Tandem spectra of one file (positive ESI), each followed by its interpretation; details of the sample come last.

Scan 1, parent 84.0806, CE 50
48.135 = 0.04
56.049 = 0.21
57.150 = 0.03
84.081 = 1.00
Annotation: Ion C5H10N+, likely [M+H]+ of C5H9N; structure open. This scan alone may not settle the call. Confidence 0.75. tR 8.0 min.
Peaks: 84.081 precursor; 56.049 C3H6N+ loss of C2H4
Possible structures for C5H9N [M+H]+ (probability): Pentanenitrile, CCCCC#N (0.23); 2-Methylbutyronitrile, CCC(C)C#N (0.05); none of these (0.72)

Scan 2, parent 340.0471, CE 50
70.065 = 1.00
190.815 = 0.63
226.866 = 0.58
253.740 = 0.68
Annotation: Likely inorganic or metal-containing ion. Confidence 0.65. tR 8.1 min.

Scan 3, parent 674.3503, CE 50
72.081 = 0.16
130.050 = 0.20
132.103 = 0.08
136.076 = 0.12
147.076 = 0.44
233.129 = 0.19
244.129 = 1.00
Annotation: [M+H]+ of C32H47N7O9; a weak lead is CC(N)C(=O)NC(C(=O)N1CCCC1C(=O)NC(Cc1ccc(O)cc1)C(=O)N1CCCC1C(=O)NC(CCC(N)=O)C(=O)O)C(C)C or something close to it. Confidence 0.52. tR 8.0 min.
Peaks: 244.129 C10H18N3O4+; 147.076 C5H11N2O3+; 136.076 C8H10NO+; 130.050 C5H8NO3+; 72.081 C4H10N+
Possible structures for C32H47N7O9 [M+H]+ (probability): CC(N)C(=O)NC(C(=O)N1CCCC1C(=O)NC(Cc1ccc(O)cc1)C(=O)N1CCCC1C(=O)NC(CCC(N)=O)C(=O)O)C(C)C (0.30); none of these (0.70)

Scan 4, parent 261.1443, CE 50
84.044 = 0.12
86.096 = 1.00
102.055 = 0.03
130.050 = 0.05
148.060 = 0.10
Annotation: [M+H]+ of C11H20N2O5; probably Leu-Glu, CC(C)CC(N)C(=O)NC(CCC(=O)O)C(=O)O or a near isomer. Likely class: Carboxylic acids and derivatives. Confidence 0.88. tR 8.0 min.
Peaks: 148.060 C5H10NO4+; 130.050 C5H8NO3+; 86.096 C5H12N+; 84.044 C4H6NO+
Possible structures for C11H20N2O5 [M+H]+ (probability): Leu-Glu, CC(C)CC(N)C(=O)NC(CCC(=O)O)C(=O)O (0.88); none of these (0.12)

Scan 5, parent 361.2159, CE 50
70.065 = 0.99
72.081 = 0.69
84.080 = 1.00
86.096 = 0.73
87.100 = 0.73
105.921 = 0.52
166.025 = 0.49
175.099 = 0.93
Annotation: Ion C16H30N3O6+, likely [M+H]+ of C16H29N3O6; structure open. The selected precursor is its M+1 isotope peak. Confidence 0.92. tR 8.0 min.

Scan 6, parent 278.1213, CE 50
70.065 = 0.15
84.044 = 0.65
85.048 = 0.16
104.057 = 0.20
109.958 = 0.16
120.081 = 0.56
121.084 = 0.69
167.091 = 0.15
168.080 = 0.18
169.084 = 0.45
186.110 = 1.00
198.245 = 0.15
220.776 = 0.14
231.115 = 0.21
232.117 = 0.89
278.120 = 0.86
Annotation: The ion is C14H17N2O4+. The selected precursor is its M+1 isotope peak. tR 8.0 min.

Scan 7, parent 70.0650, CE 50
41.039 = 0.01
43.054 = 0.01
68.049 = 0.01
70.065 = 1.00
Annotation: The ion is C4H8N+. May be an in-source fragment. Confidence 0.99. tR 8.0 min.
Peaks: 70.065 precursor; 43.054 C3H7+ loss of HCN; 41.039 C3H5+ loss of CH3N

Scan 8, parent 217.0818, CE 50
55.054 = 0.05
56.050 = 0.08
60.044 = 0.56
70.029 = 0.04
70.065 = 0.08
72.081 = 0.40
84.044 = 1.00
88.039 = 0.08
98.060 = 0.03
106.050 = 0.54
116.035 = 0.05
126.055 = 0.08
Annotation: [M+H]+ of C8H12N2O5; a weak lead is O=C1CCC(C(=O)NC(CO)C(=O)O)N1 or something close to it. Likely class: Carboxylic acids and derivatives. Confidence 0.51. tR 8.0 min.
Peaks: 126.055 C6H8NO2+ loss of C2H5NO3; 116.035 C4H6NO3+; 106.050 C3H8NO3+; 88.039 C3H6NO2+; 84.044 C4H6NO+; 72.081 C4H10N+; 70.065 C4H8N+; 70.029 C3H4NO+; 60.044 C2H6NO+; 56.050 C3H6N+; 55.054 C4H7+
Possible structures (probability): O=C1CCC(C(=O)NC(CO)C(=O)O)N1 as [M+H]+ (0.35); H-glu-ser-oh, NC(CCC(=O)O)C(=O)NC(CO)C(=O)O as [M+H-H2O]+ (0.09); none of these (0.56)

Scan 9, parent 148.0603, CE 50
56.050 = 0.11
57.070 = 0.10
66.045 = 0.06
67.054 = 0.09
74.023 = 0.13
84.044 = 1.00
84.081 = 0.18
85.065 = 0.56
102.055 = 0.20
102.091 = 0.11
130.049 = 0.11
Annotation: [M+H]+ of C5H9NO4; best candidate, uncertain: glutamic acid, NC(CCC(=O)O)C(=O)O. Likely class: Carboxylic acids and derivatives. Confidence 0.56. The spectrum may be mixed. tR 8.1 min.
Peaks: 130.049 C5H8NO3+ loss of H2O; 102.055 C4H8NO2+ loss of CH2O2; 84.044 C4H6NO+ loss of CH2O2 + H2O; 74.023 C2H4NO2+ loss of C3H6O2; 57.070 C4H9+ loss of CHNO4; 56.050 C3H6N+ loss of C2H4O4
Possible structures for C5H9NO4 [M+H]+ (probability): glutamic acid, NC(CCC(=O)O)C(=O)O (0.56); 4-Hydroxyglutamate semialdehyde, NC(CC(O)C=O)C(=O)O (0.08); threo-beta-Methylaspartic acid, CC(C(=O)O)C(N)C(=O)O (0.06); 5-amino-5-hydroxy-4-oxopentanoic acid, NC(O)C(=O)CCC(=O)O (0.04); none of these (0.26)

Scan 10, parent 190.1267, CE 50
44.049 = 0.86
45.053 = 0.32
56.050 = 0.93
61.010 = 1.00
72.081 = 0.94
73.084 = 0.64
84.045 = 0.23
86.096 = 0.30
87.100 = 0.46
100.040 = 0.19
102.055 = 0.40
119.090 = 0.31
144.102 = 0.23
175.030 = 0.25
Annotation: The ion is C8H17N2O3+. The selected precursor is its M+1 isotope peak. Confidence 0.93. tR 8.0 min.

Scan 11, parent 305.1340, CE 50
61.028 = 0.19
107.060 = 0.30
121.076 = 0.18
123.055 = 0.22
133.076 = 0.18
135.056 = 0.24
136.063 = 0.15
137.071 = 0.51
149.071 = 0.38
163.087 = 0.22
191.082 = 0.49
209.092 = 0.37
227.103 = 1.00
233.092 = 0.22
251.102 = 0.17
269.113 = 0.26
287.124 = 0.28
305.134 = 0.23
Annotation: [M+H]+ of C12H20N2O7; probably Deoxyfructosazine, OCC(O)C(O)Cc1cnc(C(O)C(O)C(O)CO)cn1 or a near isomer. Likely class: Diazines. Confidence 0.78. tR 8.1 min.
Peaks: 305.134 precursor; 287.124 C12H19N2O6+ loss of H2O; 269.113 C12H17N2O5+ loss of 2 H2O; 251.102 C12H15N2O4+ loss of 3 H2O; 233.092 C12H13N2O3+ loss of H8O4; 227.103 C10H15N2O4+ loss of C2H6O3; 209.092 C10H13N2O3+ loss of C2H8O4; 191.082 C10H11N2O2+; 163.087 C9H11N2O+; 149.071 C8H9N2O+; 137.071 C7H9N2O+; 136.063 C7H8N2O+•; 135.056 C7H7N2O+; 133.076 C8H9N2+; 123.055 C6H7N2O+; 121.076 C7H9N2+; 107.060 C6H7N2+; 61.028 C2H5O2+
Possible structures for C12H20N2O7 [M+H]+ (probability): Deoxyfructosazine, OCC(O)C(O)Cc1cnc(C(O)C(O)C(O)CO)cn1 (0.30); OCC(O)C(O)Cc1cncc(C(O)C(O)C(O)CO)n1 (0.11); none of these (0.59)

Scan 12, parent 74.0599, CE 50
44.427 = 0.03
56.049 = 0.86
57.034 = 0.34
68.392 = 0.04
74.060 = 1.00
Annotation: Ion C3H8NO+, likely [M+H]+ of C3H7NO; structure open. Confidence 0.89. tR 8.1 min.
Peaks: 74.060 precursor; 57.034 C3H5O+ loss of NH3; 56.049 C3H6N+ loss of H2O
Possible structures for C3H7NO [M+H]+ (probability): Aminoacetone, CC(=O)CN (0.39); Propanamide, CCC(N)=O (0.09); 2-aminoprop-2-en-1-ol, C=C(N)CO (0.03); none of these (0.49)

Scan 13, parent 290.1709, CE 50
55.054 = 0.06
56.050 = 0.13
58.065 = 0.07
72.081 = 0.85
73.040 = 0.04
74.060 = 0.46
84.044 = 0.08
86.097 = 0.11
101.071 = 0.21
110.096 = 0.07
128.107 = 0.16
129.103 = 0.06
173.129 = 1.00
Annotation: [M+H]+ of C12H23N3O5; a weak lead is Thr-Val-Ala, CC(NC(=O)C(NC(=O)C(N)C(C)O)C(C)C)C(=O)O or something close to it. Confidence 0.61. tR 8.0 min.
Peaks: 173.129 C8H17N2O2+; 129.103 C6H13N2O+; 128.107 C7H14NO+; 110.096 C7H12N+; 101.071 C4H9N2O+; 86.097 C5H12N+; 84.044 C4H6NO+; 74.060 C3H8NO+; 73.040 C2H5N2O+; 72.081 C4H10N+; 58.065 C3H8N+; 56.050 C3H6N+; 55.054 C4H7+
Possible structures for C12H23N3O5 [M+H]+ (probability): Thr-Val-Ala, CC(NC(=O)C(NC(=O)C(N)C(C)O)C(C)C)C(=O)O (0.61); none of these (0.39)

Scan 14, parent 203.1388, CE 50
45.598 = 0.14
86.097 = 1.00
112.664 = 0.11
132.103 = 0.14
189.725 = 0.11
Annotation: Ion C9H19N2O3+, likely [M+H]+ of C9H18N2O3; structure open. Likely class: Carboxylic acids and derivatives. Confidence 0.98. tR 8.0 min.
Peaks: 86.097 C5H12N+
Possible structures for C9H18N2O3 [M+H]+ (probability): Ala-Leu, CC(C)CC(NC(=O)C(C)N)C(=O)O (0.27); Ala-Ile, CCC(C)C(NC(=O)C(C)N)C(=O)O (0.10); none of these (0.63)

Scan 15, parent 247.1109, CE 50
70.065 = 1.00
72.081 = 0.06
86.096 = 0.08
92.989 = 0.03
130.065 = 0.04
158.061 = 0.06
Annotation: [M+H]+ of C10H18N2O3S; probably Methionylproline, CSCCC(N)C(=O)N1CCCC1C(=O)O or a near isomer. Likely class: Carboxylic acids and derivatives. Confidence 0.71. tR 8.1 min.
Peaks: 86.096 C5H12N+; 72.081 C4H10N+; 70.065 C4H8N+
Possible structures for C10H18N2O3S [M+H]+ (probability): Methionylproline, CSCCC(N)C(=O)N1CCCC1C(=O)O (0.71); Prolyl-Methionine, CSCCC(NC(=O)C1CCCN1)C(=O)O (0.04); none of these (0.25)

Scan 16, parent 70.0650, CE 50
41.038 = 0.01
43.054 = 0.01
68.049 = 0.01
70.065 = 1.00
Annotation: The ion is C4H8N+. May be an in-source fragment. Confidence 0.99. tR 8.1 min.
Peaks: 70.065 precursor; 43.054 C3H7+ loss of HCN; 41.038 C3H5+ loss of CH3N

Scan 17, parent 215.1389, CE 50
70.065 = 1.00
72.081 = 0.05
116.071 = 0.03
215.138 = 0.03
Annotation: [M+H]+ of C10H18N2O3; probably H-Pro-Val-OH, CC(C)C(NC(=O)C1CCCN1)C(=O)O or a near isomer. Likely class: Carboxylic acids and derivatives. Confidence 0.78. tR 8.1 min.
Peaks: 215.138 precursor; 72.081 C4H10N+; 70.065 C4H8N+
Possible structures for C10H18N2O3 [M+H]+ (probability): H-Pro-Val-OH, CC(C)C(NC(=O)C1CCCN1)C(=O)O (0.78); none of these (0.22)

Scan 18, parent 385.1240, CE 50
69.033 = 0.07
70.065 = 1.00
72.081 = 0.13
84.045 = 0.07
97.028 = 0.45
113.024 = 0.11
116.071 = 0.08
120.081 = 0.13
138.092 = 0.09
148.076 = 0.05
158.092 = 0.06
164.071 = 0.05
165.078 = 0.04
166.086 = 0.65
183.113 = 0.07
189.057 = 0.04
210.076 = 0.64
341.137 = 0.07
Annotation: Formula candidates: C16H21N2O9+ 0.89. Top candidate: [M+H]+ of C16H20N2O9. If C16H21N2O9+: peaks explained: 210.076 C10H12NO4+, 183.113 C9H15N2O2+, 166.086 C9H12NO2+, 164.071 C9H10NO2+, 148.076 C9H10NO+, 138.092 C8H12NO+, 120.081 C8H10N+, 116.071 C5H10NO2+, 113.024 C5H5O3+, 97.028 C5H5O2+, 84.045 C4H6NO+, 72.081 C4H10N+, 70.065 C4H8N+, 69.033 C4H5O+. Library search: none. tR 8.0 min.

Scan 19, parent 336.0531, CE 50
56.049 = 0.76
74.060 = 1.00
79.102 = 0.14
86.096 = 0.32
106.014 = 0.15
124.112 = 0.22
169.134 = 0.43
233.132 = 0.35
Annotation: By mass alone: 124.112 C8H14N+, 86.096 C5H12N+, 74.060 C3H8NO+, 56.049 C3H6N+. Formula: undetermined. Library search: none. The spectrum may be mixed. tR 8.1 min.

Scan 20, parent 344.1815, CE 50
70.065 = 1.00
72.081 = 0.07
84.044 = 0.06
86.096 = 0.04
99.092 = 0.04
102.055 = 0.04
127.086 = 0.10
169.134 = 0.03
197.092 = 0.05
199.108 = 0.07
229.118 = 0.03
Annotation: [M+H]+ of C15H25N3O6; a weak lead is Pro-Glu-Val, CC(C)C(NC(=O)C(CCC(=O)O)NC(=O)C1CCCN1)C(=O)O or something close to it. Confidence 0.58. tR 8.0 min.
Peaks: 199.108 C9H15N2O3+; 197.092 C9H13N2O3+; 127.086 C6H11N2O+; 102.055 C4H8NO2+; 99.092 C5H11N2+; 84.044 C4H6NO+; 72.081 C4H10N+; 70.065 C4H8N+
Possible structures for C15H25N3O6 [M+H]+ (probability): Pro-Glu-Val, CC(C)C(NC(=O)C(CCC(=O)O)NC(=O)C1CCCN1)C(=O)O (0.58); none of these (0.42)

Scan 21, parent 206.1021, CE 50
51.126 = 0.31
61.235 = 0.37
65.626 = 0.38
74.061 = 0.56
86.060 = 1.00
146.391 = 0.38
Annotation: The ion is C8H16NO5+. Confidence 0.98. tR 8.0 min.
Peaks: 86.060 C4H8NO+; 74.061 C3H8NO+

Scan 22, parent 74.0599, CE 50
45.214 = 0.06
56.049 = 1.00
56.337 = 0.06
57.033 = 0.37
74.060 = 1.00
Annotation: Ion C3H8NO+, likely [M+H]+ of C3H7NO; structure open. Confidence 0.89. tR 8.0 min.
Peaks: 74.060 precursor; 57.033 C3H5O+ loss of NH3; 56.049 C3H6N+ loss of H2O
Possible structures for C3H7NO [M+H]+ (probability): Aminoacetone, CC(=O)CN (0.39); Propanamide, CCC(N)=O (0.09); 2-aminoprop-2-en-1-ol, C=C(N)CO (0.03); none of these (0.49)

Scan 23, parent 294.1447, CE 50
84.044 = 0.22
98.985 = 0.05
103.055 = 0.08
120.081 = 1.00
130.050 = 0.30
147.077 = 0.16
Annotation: [M+H]+ of C14H19N3O4; probably Phe-Gln, NC(=O)CCC(NC(=O)C(N)Cc1ccccc1)C(=O)O or a near isomer. Likely class: Carboxylic acids and derivatives. Confidence 0.72. tR 8.0 min.
Peaks: 147.077 C5H11N2O3+; 130.050 C5H8NO3+; 120.081 C8H10N+; 103.055 C8H7+; 84.044 C4H6NO+
Possible structures for C14H19N3O4 [M+H]+ (probability): Phe-Gln, NC(=O)CCC(NC(=O)C(N)Cc1ccccc1)C(=O)O (0.72); none of these (0.28)

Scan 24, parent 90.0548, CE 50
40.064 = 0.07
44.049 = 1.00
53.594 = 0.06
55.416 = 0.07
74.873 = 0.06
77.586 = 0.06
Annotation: Ion C3H8NO2+, likely [M+H]+ of C3H7NO2; structure open. Confidence 0.81. tR 8.1 min.
Peaks: 44.049 C2H6N+ loss of CH2O2
Possible structures for C3H7NO2 [M+H]+ (probability): Alanine, CC(N)C(=O)O (0.34); beta-Alanine, NCCC(=O)O (0.03); none of these (0.63)

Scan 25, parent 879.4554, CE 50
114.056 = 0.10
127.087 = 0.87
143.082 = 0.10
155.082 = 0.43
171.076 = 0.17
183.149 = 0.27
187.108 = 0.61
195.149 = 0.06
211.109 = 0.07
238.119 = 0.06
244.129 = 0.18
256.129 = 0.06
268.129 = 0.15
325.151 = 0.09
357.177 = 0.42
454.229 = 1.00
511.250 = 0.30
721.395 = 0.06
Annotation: Tentative composition C39H63N10O13+. Confidence 0.68. tR 8.0 min.
Peaks: 256.129 C11H18N3O4+; 244.129 C10H18N3O4+; 238.119 C11H16N3O3+; 195.149 C11H19N2O+; 187.108 C8H15N2O3+; 183.149 C10H19N2O+; 171.076 C7H11N2O3+; 155.082 C7H11N2O2+; 143.082 C6H11N2O2+; 127.087 C6H11N2O+; 114.056 C5H8NO2+

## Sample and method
Acquired on: Thermo Orbitrap Exploris 240
Run type: pooled QC
Sample metadata: material: Bacterial cells
Data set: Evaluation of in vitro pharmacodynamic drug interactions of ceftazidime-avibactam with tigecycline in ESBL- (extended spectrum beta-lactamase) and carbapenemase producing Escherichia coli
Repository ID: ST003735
